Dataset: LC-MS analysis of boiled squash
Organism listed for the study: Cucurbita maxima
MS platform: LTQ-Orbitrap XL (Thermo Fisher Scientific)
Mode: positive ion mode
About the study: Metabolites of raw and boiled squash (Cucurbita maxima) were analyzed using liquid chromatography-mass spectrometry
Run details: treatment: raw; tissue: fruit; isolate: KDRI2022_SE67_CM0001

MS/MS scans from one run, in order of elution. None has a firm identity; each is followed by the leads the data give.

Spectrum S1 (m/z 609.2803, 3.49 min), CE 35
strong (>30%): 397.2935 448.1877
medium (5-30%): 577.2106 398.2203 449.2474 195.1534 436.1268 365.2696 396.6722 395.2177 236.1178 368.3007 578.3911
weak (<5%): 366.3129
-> Tentative composition C33H41N2O9+. This scan alone may not settle the call.
Peak assignments: 395.2177: C20H31N2O6+

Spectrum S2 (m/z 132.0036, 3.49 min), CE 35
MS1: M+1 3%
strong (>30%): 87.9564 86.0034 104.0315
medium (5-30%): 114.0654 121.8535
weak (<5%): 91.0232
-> Likely inorganic or metal-containing ion. This scan alone may not settle the call.

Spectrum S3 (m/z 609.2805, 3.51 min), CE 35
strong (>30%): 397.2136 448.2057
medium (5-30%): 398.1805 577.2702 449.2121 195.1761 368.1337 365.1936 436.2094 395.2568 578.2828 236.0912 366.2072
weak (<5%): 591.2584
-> [M+H]+ of C33H40N2O9; best candidate, uncertain: Reserpine, COC(=O)C1C2CC3c4[nH]c5cc(OC)ccc5c4CCN3CC2CC(OC(=O)c2cc(OC)c(OC)c(OC)c2)C1OC. Class: Corynanthean-type alkaloids.
Peak assignments: 449.2121: C31H29O3+; 398.1805: C19H28NO8+; 368.1337: C17H22NO8+; 366.2072: C23H28NO3+; 236.0912: C12H14NO4+; 195.1761: C13H23O+
Possible structures for C33H40N2O9 [M+H]+ (probability): Reserpine, COC(=O)C1C2CC3c4[nH]c5cc(OC)ccc5c4CCN3CC2CC(OC(=O)c2cc(OC)c(OC)c(OC)c2)C1OC, p=0.56; Methoserpidine, COC(=O)C1C2CC3c4[nH]c5ccc(OC)cc5c4CCN3CC2CC(OC(=O)c2cc(OC)c(OC)c(OC)c2)C1OC, p=0.24; COC(=O)C1=C(OC)C(OC(=O)c2cc(OC)c(OC)c(OC)c2)CC2CN3CCC4c5ccc(OC)cc5NC4C3CC12, p=0.04; other, p=0.16

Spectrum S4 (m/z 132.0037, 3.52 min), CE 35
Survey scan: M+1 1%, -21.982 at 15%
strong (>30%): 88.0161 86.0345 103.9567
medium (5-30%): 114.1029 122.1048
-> Likely inorganic or metal-containing ion. This scan alone may not settle the call.

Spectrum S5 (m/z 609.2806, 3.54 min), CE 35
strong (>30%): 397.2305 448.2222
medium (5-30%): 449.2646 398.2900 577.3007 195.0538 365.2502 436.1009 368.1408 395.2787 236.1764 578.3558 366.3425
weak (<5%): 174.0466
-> Tentative composition C33H41N2O9+. This scan alone may not settle the call.

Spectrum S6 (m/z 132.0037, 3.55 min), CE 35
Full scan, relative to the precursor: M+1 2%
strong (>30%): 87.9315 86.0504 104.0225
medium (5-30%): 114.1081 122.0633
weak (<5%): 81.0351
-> Likely inorganic or metal-containing ion. This scan alone may not settle the call.

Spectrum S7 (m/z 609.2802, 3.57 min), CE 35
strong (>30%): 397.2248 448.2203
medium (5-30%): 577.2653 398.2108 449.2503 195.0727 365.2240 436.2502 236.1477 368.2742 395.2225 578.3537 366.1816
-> [M+H]+ of C33H40N2O9; best candidate, uncertain: Reserpine, COC(=O)C1C2CC3c4[nH]c5cc(OC)ccc5c4CCN3CC2CC(OC(=O)c2cc(OC)c(OC)c(OC)c2)C1OC. This scan alone may not settle the call.
Peak assignments: 398.2108: C27H28NO2+; 395.2225: C25H31O4+; 236.1477: C10H22NO5+
Possible structures for C33H40N2O9 [M+H]+ (probability): Reserpine, COC(=O)C1C2CC3c4[nH]c5cc(OC)ccc5c4CCN3CC2CC(OC(=O)c2cc(OC)c(OC)c(OC)c2)C1OC, p=0.61; Methoserpidine, COC(=O)C1C2CC3c4[nH]c5ccc(OC)cc5c4CCN3CC2CC(OC(=O)c2cc(OC)c(OC)c(OC)c2)C1OC, p=0.13; COC(=O)C1C(OC)C(OC(=O)c2cc(OC)c(OC)c(OC)c2)CC2CCN3CCc4c([nH]c5cc(OC)ccc45)C3C21, p=0.04; other, p=0.22

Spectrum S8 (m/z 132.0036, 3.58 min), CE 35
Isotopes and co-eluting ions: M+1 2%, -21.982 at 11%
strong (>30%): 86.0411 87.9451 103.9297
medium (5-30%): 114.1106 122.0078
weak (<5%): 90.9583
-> Likely inorganic or metal-containing ion. This scan alone may not settle the call.

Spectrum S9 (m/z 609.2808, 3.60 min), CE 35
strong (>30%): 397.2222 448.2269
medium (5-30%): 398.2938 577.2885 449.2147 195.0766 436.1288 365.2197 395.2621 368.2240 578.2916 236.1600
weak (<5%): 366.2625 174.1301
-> [M+H]+ of C33H40N2O9; best candidate, uncertain: Reserpine, COC(=O)C1C2CC3c4[nH]c5cc(OC)ccc5c4CCN3CC2CC(OC(=O)c2cc(OC)c(OC)c(OC)c2)C1OC. This scan alone may not settle the call.
Peak assignments: 448.2269: C31H30NO2+; 397.2222: C21H33O7+; 368.2240: C23H30NO3+; 195.0766: C9H11N2O3+
Possible structures for C33H40N2O9 [M+H]+ (probability): Reserpine, COC(=O)C1C2CC3c4[nH]c5cc(OC)ccc5c4CCN3CC2CC(OC(=O)c2cc(OC)c(OC)c(OC)c2)C1OC, p=0.64; Methoserpidine, COC(=O)C1C2CC3c4[nH]c5ccc(OC)cc5c4CCN3CC2CC(OC(=O)c2cc(OC)c(OC)c(OC)c2)C1OC, p=0.15; COC(=O)C1C(OC)C(OC(=O)c2cc(OC)c(OC)c(OC)c2)CC2CCN3CCc4c([nH]c5cc(OC)ccc45)C3C21, p=0.04; other, p=0.17

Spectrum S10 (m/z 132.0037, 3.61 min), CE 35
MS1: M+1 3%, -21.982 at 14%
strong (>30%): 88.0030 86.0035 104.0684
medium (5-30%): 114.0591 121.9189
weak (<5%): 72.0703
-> Likely inorganic or metal-containing ion. This scan alone may not settle the call.

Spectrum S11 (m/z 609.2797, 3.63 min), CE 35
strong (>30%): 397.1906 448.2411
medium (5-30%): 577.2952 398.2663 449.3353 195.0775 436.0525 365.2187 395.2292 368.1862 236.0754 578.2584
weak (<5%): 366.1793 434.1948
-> Ion formula C33H41N2O9+; adduct and structure open. This scan alone may not settle the call.

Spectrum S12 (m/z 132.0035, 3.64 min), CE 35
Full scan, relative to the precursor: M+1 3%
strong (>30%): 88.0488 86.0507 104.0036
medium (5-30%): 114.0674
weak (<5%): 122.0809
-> Likely inorganic or metal-containing ion. This scan alone may not settle the call.

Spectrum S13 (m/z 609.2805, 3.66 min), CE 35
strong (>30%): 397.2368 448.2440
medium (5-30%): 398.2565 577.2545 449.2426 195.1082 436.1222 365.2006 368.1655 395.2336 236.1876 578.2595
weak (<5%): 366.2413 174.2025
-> [M+H]+ of C33H40N2O9; best candidate, uncertain: Reserpine, COC(=O)C1C2CC3c4[nH]c5cc(OC)ccc5c4CCN3CC2CC(OC(=O)c2cc(OC)c(OC)c(OC)c2)C1OC. This scan alone may not settle the call.
Peak assignments: 577.2545: C32H37N2O8+; 449.2426: C27H33N2O4+; 368.1655: C25H22NO2+; 365.2006: C26H25N2+
Possible structures for C33H40N2O9 [M+H]+ (probability): Reserpine, COC(=O)C1C2CC3c4[nH]c5cc(OC)ccc5c4CCN3CC2CC(OC(=O)c2cc(OC)c(OC)c(OC)c2)C1OC, p=0.51; Methoserpidine, COC(=O)C1C2CC3c4[nH]c5ccc(OC)cc5c4CCN3CC2CC(OC(=O)c2cc(OC)c(OC)c(OC)c2)C1OC, p=0.18; other, p=0.31

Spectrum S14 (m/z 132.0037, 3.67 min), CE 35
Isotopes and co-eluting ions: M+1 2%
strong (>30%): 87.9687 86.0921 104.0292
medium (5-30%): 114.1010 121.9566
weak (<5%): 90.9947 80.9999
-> Likely inorganic or metal-containing ion. This scan alone may not settle the call.

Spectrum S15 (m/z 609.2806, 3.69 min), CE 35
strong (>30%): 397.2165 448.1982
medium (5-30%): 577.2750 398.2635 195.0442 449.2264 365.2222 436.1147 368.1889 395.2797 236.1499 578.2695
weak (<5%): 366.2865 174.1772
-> [M+H]+ of C33H40N2O9; best candidate, uncertain: Reserpine, COC(=O)C1C2CC3c4[nH]c5cc(OC)ccc5c4CCN3CC2CC(OC(=O)c2cc(OC)c(OC)c(OC)c2)C1OC. Class: Corynanthean-type alkaloids.
Peak assignments: 448.1982: C23H30NO8+; 365.2222: C23H29N2O2+; 236.1499: C10H22NO5+; 195.0442: C13H7O2+
Possible structures for C33H40N2O9 [M+H]+ (probability): Reserpine, COC(=O)C1C2CC3c4[nH]c5cc(OC)ccc5c4CCN3CC2CC(OC(=O)c2cc(OC)c(OC)c(OC)c2)C1OC, p=0.56; Methoserpidine, COC(=O)C1C2CC3c4[nH]c5ccc(OC)cc5c4CCN3CC2CC(OC(=O)c2cc(OC)c(OC)c(OC)c2)C1OC, p=0.06; other, p=0.38

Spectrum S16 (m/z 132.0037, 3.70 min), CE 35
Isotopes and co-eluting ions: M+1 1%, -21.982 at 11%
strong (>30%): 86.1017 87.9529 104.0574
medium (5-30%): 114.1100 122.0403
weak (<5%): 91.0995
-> Likely inorganic or metal-containing ion. This scan alone may not settle the call.

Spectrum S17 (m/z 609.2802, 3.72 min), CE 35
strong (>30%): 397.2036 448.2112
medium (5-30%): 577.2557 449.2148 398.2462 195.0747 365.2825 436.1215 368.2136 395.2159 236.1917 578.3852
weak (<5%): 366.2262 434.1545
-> Likely Reserpine, COC(=O)C1C2CC3c4[nH]c5cc(OC)ccc5c4CCN3CC2CC(OC(=O)c2cc(OC)c(OC)c(OC)c2)C1OC or a close isomer (C33H40N2O9, [M+H]+). This scan alone may not settle the call.
Peak assignments: 577.2557: C32H37N2O8+; 448.2112: C27H30NO5+; 398.2462: C28H32NO+; 395.2159: C20H31N2O6+; 366.2262: C20H32NO5+; 195.0747: C9H11N2O3+
Possible structures for C33H40N2O9 [M+H]+ (probability): Reserpine, COC(=O)C1C2CC3c4[nH]c5cc(OC)ccc5c4CCN3CC2CC(OC(=O)c2cc(OC)c(OC)c(OC)c2)C1OC, p=0.41; Methoserpidine, COC(=O)C1C2CC3c4[nH]c5ccc(OC)cc5c4CCN3CC2CC(OC(=O)c2cc(OC)c(OC)c(OC)c2)C1OC, p=0.20; other, p=0.39

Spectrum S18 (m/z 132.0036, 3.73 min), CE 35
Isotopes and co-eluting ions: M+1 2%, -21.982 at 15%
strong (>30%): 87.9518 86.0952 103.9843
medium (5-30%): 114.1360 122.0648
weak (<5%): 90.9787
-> Likely inorganic or metal-containing ion. This scan alone may not settle the call.

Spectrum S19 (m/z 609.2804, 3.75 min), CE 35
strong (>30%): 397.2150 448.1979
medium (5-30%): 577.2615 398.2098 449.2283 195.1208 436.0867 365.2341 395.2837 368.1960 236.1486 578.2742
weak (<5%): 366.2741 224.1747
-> [M+H]+ of C33H40N2O9, probably Reserpine, COC(=O)C1C2CC3c4[nH]c5cc(OC)ccc5c4CCN3CC2CC(OC(=O)c2cc(OC)c(OC)c(OC)c2)C1OC.
Peak assignments: 448.1979: C23H30NO8+; 398.2098: C27H28NO2+; 365.2341: C21H33O5+; 236.1486: C10H22NO5+; 195.1208: C8H19O5+
Possible structures for C33H40N2O9 [M+H]+ (probability): Reserpine, COC(=O)C1C2CC3c4[nH]c5cc(OC)ccc5c4CCN3CC2CC(OC(=O)c2cc(OC)c(OC)c(OC)c2)C1OC, p=0.72; Methoserpidine, COC(=O)C1C2CC3c4[nH]c5ccc(OC)cc5c4CCN3CC2CC(OC(=O)c2cc(OC)c(OC)c(OC)c2)C1OC, p=0.17; other, p=0.11

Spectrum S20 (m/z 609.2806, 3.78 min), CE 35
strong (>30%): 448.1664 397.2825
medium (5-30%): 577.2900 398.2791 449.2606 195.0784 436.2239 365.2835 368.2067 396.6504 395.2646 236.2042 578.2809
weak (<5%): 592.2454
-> Tentative composition C33H41N2O9+. This scan alone may not settle the call.

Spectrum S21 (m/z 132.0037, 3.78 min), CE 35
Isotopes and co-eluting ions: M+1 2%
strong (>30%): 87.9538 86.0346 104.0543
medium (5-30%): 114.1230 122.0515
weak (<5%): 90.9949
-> Likely inorganic or metal-containing ion. This scan alone may not settle the call.

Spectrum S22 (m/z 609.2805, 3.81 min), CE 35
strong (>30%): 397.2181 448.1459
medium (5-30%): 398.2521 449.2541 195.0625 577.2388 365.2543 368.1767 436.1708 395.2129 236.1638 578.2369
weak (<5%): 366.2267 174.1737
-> Tentative composition C33H41N2O9+.

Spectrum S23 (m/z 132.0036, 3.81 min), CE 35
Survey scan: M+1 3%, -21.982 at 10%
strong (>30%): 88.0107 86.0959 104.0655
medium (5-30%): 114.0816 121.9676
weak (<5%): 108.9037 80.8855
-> Likely inorganic or metal-containing ion. This scan alone may not settle the call.

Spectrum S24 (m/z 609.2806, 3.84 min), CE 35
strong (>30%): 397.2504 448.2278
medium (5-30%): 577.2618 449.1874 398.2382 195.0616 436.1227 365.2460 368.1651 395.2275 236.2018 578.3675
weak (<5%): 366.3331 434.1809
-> [M+H]+ of C33H40N2O9; a weak lead is Reserpine, COC(=O)C1C2CC3c4[nH]c5cc(OC)ccc5c4CCN3CC2CC(OC(=O)c2cc(OC)c(OC)c(OC)c2)C1OC or something close to it.
Peak assignments: 449.1874: C22H29N2O8+; 448.2278: C31H30NO2+; 368.1651: C25H22NO2+; 236.2018: C15H26NO+; 195.0616: C5H11N2O6+
Possible structures for C33H40N2O9 [M+H]+ (probability): Reserpine, COC(=O)C1C2CC3c4[nH]c5cc(OC)ccc5c4CCN3CC2CC(OC(=O)c2cc(OC)c(OC)c(OC)c2)C1OC, p=0.32; other, p=0.68

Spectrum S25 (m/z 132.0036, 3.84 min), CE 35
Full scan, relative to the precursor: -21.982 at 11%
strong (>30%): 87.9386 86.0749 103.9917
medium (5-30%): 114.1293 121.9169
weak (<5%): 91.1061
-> Likely inorganic or metal-containing ion. This scan alone may not settle the call.

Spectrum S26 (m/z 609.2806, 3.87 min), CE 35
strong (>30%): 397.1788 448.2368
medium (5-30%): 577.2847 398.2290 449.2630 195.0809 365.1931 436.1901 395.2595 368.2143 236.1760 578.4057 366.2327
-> [M+H]+ of C33H40N2O9; best candidate, uncertain: Reserpine, COC(=O)C1C2CC3c4[nH]c5cc(OC)ccc5c4CCN3CC2CC(OC(=O)c2cc(OC)c(OC)c(OC)c2)C1OC. This scan alone may not settle the call.
Peak assignments: 395.2595: C26H35O3+; 195.0809: C14H11O+
Possible structures for C33H40N2O9 [M+H]+ (probability): Reserpine, COC(=O)C1C2CC3c4[nH]c5cc(OC)ccc5c4CCN3CC2CC(OC(=O)c2cc(OC)c(OC)c(OC)c2)C1OC, p=0.52; Methoserpidine, COC(=O)C1C2CC3c4[nH]c5ccc(OC)cc5c4CCN3CC2CC(OC(=O)c2cc(OC)c(OC)c(OC)c2)C1OC, p=0.09; other, p=0.39

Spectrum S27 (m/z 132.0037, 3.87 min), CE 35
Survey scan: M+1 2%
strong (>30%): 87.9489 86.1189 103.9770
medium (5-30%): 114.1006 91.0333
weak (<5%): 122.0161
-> Likely inorganic or metal-containing ion.

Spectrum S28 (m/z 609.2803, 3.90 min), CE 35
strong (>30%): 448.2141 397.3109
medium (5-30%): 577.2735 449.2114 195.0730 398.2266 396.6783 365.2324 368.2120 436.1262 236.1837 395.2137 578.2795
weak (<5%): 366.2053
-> [M+H]+ of C33H40N2O9; best candidate, uncertain: Reserpine, COC(=O)C1C2CC3c4[nH]c5cc(OC)ccc5c4CCN3CC2CC(OC(=O)c2cc(OC)c(OC)c(OC)c2)C1OC. This scan alone may not settle the call.
Peak assignments: 448.2141: C27H30NO5+; 366.2053: C23H28NO3+; 365.2324: C21H33O5+; 236.1837: C11H26NO4+
Possible structures for C33H40N2O9 [M+H]+ (probability): Reserpine, COC(=O)C1C2CC3c4[nH]c5cc(OC)ccc5c4CCN3CC2CC(OC(=O)c2cc(OC)c(OC)c(OC)c2)C1OC, p=0.67; Methoserpidine, COC(=O)C1C2CC3c4[nH]c5ccc(OC)cc5c4CCN3CC2CC(OC(=O)c2cc(OC)c(OC)c(OC)c2)C1OC, p=0.15; other, p=0.18

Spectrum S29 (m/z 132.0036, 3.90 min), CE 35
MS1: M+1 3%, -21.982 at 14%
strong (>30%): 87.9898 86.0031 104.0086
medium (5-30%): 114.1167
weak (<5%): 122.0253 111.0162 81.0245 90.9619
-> Likely inorganic or metal-containing ion. This scan alone may not settle the call.
